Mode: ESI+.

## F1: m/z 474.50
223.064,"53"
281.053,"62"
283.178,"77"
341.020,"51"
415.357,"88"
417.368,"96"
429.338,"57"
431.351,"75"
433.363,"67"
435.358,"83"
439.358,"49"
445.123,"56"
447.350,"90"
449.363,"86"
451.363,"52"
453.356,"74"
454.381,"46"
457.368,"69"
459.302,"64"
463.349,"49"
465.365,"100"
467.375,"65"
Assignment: Likely siloxane background ion. This scan alone may not settle the call. Confidence 0.93. Eluted at 1271 s.

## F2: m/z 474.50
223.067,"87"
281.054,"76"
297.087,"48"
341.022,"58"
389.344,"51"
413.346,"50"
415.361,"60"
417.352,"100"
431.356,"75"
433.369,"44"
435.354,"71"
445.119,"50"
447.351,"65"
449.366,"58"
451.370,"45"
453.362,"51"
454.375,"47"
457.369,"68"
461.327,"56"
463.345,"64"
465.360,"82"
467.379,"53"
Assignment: Likely siloxane background ion. This scan alone may not settle the call. Confidence 0.93. Eluted at 1267 s.

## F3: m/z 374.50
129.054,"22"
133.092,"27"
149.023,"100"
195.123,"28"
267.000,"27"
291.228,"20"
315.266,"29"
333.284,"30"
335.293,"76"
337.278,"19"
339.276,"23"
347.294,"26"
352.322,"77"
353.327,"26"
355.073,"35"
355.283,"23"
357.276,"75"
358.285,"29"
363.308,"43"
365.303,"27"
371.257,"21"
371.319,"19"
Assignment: Likely siloxane background ion. This scan alone may not settle the call. Confidence 0.93. Eluted at 1265 s.

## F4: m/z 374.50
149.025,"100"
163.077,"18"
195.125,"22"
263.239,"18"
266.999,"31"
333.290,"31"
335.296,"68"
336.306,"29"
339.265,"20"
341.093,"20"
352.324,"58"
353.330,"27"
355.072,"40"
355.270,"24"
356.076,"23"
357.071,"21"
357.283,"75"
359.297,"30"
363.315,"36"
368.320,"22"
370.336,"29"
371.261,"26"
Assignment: Likely siloxane background ion. This scan alone may not settle the call. Confidence 0.93. Eluted at 1268 s.

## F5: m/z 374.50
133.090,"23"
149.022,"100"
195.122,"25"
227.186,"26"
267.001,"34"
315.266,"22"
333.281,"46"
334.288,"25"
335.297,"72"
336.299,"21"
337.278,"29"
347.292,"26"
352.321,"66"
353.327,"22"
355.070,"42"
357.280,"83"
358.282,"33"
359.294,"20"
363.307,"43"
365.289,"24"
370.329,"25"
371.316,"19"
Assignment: Likely siloxane background ion. This scan alone may not settle the call. Confidence 0.93. Eluted at 1264 s.

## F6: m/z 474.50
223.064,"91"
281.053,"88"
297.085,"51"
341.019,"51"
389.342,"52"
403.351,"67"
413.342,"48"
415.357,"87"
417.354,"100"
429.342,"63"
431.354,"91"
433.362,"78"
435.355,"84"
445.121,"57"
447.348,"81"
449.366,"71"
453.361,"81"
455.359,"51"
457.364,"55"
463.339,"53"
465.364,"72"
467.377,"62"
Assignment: Likely siloxane background ion. This scan alone may not settle the call. Confidence 0.93. Eluted at 1269 s.

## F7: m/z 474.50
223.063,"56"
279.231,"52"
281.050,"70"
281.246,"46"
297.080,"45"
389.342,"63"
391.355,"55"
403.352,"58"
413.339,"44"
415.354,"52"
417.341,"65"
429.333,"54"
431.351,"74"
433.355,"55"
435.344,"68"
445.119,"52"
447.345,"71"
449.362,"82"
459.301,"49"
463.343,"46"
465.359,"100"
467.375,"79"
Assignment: Likely siloxane background ion. This scan alone may not settle the call. Confidence 0.93. Eluted at 1264 s.

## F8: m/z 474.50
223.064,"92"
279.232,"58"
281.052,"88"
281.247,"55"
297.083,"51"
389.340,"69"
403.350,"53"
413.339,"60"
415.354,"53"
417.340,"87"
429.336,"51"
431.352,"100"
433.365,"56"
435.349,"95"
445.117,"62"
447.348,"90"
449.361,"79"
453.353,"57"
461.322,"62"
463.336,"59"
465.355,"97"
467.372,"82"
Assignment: Likely siloxane background ion. This scan alone may not settle the call. Confidence 0.93. Eluted at 1265 s.

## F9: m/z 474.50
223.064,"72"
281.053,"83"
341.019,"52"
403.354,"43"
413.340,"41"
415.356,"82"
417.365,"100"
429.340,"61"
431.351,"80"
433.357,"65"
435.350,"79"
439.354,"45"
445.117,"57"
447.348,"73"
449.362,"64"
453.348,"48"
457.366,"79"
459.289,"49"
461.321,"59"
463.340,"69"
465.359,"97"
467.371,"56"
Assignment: Likely siloxane background ion. This scan alone may not settle the call. Confidence 0.93. Eluted at 1269 s.

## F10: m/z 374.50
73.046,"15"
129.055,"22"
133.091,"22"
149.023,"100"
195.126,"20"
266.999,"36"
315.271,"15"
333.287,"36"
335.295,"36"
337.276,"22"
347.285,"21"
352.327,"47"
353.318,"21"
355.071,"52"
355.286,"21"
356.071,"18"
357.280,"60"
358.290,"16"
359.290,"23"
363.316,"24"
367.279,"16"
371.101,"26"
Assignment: Likely siloxane background ion. This scan alone may not settle the call. Confidence 0.93. Eluted at 1268 s.

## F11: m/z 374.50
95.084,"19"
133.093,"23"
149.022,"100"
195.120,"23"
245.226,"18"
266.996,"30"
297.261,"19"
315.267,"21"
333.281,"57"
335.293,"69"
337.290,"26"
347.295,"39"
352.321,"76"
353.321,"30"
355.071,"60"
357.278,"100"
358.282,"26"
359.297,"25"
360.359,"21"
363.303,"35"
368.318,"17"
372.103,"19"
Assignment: Likely siloxane background ion. This scan alone may not settle the call. Confidence 0.93. Eluted at 1266 s.

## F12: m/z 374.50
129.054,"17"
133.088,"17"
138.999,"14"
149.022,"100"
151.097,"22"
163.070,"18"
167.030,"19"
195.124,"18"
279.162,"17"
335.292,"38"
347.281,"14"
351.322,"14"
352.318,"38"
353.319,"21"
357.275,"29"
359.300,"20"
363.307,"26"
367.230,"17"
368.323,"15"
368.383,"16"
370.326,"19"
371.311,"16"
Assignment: Likely siloxane background ion. This scan alone may not settle the call. Confidence 0.93. Eluted at 1270 s.

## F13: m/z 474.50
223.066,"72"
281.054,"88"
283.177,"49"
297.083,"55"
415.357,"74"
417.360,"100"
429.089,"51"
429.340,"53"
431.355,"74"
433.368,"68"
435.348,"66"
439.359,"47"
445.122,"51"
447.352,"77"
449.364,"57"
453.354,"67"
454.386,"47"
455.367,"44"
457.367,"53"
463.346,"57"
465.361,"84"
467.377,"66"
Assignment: Likely siloxane background ion. This scan alone may not settle the call. Confidence 0.93. Eluted at 1270 s.

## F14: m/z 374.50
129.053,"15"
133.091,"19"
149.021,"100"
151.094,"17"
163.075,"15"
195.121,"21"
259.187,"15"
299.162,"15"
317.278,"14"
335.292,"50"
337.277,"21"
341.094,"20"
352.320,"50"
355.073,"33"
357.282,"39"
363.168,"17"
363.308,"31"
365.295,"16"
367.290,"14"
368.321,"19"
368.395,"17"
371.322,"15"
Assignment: Likely siloxane background ion. This scan alone may not settle the call. Confidence 0.93. Eluted at 1269 s.

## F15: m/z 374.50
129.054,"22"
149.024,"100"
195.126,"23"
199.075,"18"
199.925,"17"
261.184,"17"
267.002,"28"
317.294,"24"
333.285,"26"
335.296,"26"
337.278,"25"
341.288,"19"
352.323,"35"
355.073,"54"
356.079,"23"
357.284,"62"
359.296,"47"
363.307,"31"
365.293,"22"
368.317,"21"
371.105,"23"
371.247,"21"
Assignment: Likely siloxane background ion. This scan alone may not settle the call. Confidence 0.93. Eluted at 1271 s.

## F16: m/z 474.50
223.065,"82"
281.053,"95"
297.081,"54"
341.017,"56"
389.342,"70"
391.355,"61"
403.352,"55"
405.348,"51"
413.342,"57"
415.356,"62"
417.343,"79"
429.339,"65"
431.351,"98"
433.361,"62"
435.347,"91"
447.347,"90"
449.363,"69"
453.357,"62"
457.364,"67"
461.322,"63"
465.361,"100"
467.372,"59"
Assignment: Likely siloxane background ion. This scan alone may not settle the call. Confidence 0.93. Eluted at 1266 s.

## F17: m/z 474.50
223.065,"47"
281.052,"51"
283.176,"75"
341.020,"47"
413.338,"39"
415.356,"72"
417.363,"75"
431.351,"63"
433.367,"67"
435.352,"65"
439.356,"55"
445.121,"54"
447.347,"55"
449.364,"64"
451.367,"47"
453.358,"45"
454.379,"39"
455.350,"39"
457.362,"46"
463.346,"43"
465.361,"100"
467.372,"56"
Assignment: Likely siloxane background ion. This scan alone may not settle the call. Confidence 0.93. Eluted at 1271 s.

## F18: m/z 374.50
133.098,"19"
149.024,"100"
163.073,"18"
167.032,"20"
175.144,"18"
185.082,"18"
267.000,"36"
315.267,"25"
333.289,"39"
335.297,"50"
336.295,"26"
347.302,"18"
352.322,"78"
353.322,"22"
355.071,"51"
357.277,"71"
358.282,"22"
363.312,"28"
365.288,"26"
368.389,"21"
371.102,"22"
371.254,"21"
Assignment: Likely siloxane background ion. This scan alone may not settle the call. Confidence 0.93. Eluted at 1267 s.

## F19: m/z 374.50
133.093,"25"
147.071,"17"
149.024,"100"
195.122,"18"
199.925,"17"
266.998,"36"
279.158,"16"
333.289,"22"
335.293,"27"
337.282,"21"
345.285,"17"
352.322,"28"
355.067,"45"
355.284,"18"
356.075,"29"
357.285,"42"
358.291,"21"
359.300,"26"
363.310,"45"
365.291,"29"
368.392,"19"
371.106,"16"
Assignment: Likely siloxane background ion. This scan alone may not settle the call. Confidence 0.93. Eluted at 1271 s.

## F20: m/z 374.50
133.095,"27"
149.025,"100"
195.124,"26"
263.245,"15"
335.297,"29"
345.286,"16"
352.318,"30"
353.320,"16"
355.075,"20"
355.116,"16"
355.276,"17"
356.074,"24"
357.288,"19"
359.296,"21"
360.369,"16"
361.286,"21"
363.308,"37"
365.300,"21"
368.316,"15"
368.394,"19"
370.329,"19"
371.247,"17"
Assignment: Likely siloxane background ion. This scan alone may not settle the call. Confidence 0.93. Eluted at 1272 s.

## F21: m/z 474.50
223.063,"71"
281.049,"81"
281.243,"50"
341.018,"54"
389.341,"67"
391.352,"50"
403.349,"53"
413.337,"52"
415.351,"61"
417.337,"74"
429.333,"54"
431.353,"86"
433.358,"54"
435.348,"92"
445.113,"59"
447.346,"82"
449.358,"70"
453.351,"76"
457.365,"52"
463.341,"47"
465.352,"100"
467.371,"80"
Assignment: Likely siloxane background ion. This scan alone may not settle the call. Confidence 0.93. Eluted at 1266 s.

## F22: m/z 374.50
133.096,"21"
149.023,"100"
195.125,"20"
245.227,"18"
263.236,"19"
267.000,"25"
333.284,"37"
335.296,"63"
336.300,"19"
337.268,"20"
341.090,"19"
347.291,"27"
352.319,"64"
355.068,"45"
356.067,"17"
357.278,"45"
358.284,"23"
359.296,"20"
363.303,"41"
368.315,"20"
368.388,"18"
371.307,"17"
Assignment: Likely siloxane background ion. This scan alone may not settle the call. Confidence 0.93. Eluted at 1266 s.

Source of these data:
Organism or sample type: Homo sapiens
Acquired on: TripleTOF 5600+
Study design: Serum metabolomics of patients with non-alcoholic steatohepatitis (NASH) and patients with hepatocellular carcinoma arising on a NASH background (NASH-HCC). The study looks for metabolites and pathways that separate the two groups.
This injection: clinical group: NASH with hepatocellular carcinoma; material: serum; method: SWATH positive mode
Data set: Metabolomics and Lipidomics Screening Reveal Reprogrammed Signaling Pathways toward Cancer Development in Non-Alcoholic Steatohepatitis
Tags: NASH, HCC, Cancer, Metabolomics
